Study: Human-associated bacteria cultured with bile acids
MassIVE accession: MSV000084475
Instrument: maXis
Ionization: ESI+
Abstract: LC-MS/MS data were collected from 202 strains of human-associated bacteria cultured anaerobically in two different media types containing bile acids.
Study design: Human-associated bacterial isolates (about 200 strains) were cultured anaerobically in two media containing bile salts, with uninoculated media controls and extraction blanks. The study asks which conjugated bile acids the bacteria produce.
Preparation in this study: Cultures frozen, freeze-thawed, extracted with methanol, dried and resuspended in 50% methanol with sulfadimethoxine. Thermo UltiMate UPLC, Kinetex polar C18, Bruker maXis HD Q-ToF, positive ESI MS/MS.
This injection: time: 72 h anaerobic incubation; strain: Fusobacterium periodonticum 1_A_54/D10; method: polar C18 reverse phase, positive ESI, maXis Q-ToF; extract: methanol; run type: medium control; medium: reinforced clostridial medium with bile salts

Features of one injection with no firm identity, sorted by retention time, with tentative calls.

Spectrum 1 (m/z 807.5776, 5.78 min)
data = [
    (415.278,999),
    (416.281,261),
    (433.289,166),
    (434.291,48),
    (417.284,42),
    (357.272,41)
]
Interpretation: Composition C48H80NaO8+; not identified further. This scan alone may not settle the call. Some main peaks are unassigned, so the spectrum may be mixed.

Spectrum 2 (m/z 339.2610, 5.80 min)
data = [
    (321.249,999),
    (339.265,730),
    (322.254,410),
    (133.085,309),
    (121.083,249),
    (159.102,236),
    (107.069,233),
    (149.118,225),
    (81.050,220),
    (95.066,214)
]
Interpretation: Low-mass fragments fit 159.102 C8H15O3+, 149.118 C7H17O3+.

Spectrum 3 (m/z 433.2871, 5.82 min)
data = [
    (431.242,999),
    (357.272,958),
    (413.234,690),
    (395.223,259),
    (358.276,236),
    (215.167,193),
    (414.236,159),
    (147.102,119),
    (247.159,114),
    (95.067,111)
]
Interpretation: Low-mass fragments fit 147.102 C7H15O3+.

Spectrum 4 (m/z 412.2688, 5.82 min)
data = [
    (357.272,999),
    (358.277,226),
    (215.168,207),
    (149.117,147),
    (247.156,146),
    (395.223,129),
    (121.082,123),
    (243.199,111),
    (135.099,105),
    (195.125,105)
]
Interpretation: Ion formula probably C22H38NO6+. This scan alone may not settle the call. Some main peaks are unassigned, so the spectrum may be mixed.

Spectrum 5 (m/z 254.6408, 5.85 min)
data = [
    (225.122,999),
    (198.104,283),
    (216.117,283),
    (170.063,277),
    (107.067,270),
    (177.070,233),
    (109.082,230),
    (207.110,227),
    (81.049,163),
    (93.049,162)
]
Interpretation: Unassigned.

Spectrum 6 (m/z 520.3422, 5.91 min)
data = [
    (431.241,999,"C21H38NO6P+•"),
    (449.253,962),
    (184.061,868,"C8H10NO4+"),
    (467.261,598),
    (450.262,458,"C21H41NO7P+ (C5H10 lost)"),
    (432.249,415,"C21H39NO6P+ (C5H12O lost)"),
    (413.230,333),
    (104.089,323),
    (414.234,204),
    (477.264,200)
]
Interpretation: Tentatively the lipid LPC 18:2 (C26H50NO7P, [M+H]+). This scan alone may not settle the call. Confidence 0.58.

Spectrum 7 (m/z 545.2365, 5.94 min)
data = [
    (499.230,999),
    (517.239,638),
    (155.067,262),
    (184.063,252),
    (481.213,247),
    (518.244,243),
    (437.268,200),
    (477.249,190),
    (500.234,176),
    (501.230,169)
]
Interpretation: Losses from the precursor: CO to 517.239, CH2O2 to 499.230.

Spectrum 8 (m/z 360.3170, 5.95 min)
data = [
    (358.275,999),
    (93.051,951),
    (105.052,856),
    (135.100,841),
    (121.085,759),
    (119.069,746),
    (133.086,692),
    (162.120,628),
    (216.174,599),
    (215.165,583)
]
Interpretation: Not annotated.
